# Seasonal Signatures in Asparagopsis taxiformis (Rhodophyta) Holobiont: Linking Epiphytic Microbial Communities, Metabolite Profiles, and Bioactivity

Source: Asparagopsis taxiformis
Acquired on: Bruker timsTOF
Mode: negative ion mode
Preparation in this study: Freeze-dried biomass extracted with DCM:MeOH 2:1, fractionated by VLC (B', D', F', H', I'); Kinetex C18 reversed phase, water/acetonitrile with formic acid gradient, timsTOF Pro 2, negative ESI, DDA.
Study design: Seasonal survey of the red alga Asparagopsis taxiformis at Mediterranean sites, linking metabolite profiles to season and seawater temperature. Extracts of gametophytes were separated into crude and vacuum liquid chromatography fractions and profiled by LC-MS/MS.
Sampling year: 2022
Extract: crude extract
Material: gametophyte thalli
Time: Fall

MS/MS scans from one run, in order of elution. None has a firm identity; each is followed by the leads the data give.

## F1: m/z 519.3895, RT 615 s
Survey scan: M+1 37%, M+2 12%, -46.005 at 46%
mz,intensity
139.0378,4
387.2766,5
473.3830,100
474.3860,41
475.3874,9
Ion formula probably C28H55O8-.
Fragment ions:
  m/z 473.3830 C27H53O6- loss of CH2O2
  m/z 387.2766 C21H39O6-

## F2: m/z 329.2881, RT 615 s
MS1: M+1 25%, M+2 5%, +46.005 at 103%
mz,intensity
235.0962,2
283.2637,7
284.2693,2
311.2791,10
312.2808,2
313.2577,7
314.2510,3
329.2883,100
Ion formula probably C20H41OS-. A better scan would help confirm this.
Fragment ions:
  m/z 329.2883 C20H41OS- precursor
  m/z 313.2577 C19H37OS- loss of CH4
  m/z 311.2791 C20H39S- loss of H2O

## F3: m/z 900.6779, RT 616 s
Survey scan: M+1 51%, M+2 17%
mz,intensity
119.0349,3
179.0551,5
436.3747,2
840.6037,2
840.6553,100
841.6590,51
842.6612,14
Mass differences fit C2H4O2 to 840.6553. Formula: undetermined. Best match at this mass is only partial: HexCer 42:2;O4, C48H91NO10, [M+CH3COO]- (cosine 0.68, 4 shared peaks).

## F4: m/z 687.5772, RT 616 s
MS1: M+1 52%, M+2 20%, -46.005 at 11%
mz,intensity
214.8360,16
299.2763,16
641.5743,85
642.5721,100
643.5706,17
Ion formula probably C40H79O8-. A better scan would help confirm this. Some main peaks are unassigned, so the spectrum may be mixed.

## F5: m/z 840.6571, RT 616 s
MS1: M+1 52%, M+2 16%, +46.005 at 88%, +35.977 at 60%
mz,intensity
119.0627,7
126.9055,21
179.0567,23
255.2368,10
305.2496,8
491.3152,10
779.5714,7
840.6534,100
The ion is C48H90NO10-. This ion alone may not settle the call.

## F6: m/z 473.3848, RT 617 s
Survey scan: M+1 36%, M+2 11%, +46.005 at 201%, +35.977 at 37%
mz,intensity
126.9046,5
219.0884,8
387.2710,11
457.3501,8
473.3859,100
Ion formula probably C27H53O6-. A better scan would help confirm this.

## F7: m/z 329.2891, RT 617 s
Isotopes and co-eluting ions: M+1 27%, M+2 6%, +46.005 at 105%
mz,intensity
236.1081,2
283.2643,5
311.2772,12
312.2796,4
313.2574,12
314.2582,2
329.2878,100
Ion formula probably C20H41OS-. A better scan would help confirm this.
Fragment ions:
  m/z 329.2878 C20H41OS- precursor
  m/z 313.2574 C19H37OS- loss of CH4
  m/z 311.2772 C20H39S- loss of H2O

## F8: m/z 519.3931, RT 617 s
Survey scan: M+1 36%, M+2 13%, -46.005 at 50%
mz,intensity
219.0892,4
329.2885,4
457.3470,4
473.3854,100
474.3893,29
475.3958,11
The ion is C28H55O8-. A better scan would help confirm this.
Fragment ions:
  m/z 473.3854 C27H53O6- loss of CH2O2

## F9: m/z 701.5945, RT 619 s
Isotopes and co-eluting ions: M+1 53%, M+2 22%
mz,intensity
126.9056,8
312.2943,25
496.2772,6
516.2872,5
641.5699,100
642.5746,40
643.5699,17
Ion formula probably C41H81O8-. This ion alone may not settle the call.

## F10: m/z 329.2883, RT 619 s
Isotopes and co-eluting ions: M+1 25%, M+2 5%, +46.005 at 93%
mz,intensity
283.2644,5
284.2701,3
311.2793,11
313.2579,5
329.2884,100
Ion formula probably C20H41OS-. A better scan would help confirm this.

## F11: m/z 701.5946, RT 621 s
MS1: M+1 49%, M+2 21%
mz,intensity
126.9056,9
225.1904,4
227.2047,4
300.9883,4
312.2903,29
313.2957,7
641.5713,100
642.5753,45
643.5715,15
Ion formula probably C41H81O8-. This ion alone may not settle the call.
Fragment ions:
  m/z 641.5713 C39H77O6- loss of C2H4O2

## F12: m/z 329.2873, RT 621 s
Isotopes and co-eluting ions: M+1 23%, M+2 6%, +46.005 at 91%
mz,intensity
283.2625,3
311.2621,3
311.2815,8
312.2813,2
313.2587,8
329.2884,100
Ion formula probably C20H41OS-. A better scan would help confirm this.

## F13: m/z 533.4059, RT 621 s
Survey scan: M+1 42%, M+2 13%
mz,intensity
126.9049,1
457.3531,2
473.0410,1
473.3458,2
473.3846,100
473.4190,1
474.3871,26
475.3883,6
Ion formula probably C29H57O8-. This ion alone may not settle the call.
Fragment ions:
  m/z 473.3846 C27H53O6- loss of C2H4O2

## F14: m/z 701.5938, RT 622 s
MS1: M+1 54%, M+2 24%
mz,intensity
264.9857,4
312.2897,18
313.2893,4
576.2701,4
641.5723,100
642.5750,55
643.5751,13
Ion formula probably C41H81O8-. This ion alone may not settle the call.
Fragment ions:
  m/z 641.5723 C39H77O6- loss of C2H4O2

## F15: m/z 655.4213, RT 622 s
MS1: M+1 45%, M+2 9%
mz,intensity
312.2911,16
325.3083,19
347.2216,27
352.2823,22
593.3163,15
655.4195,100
Ion formula probably C39H59O8-. A better scan would help confirm this.
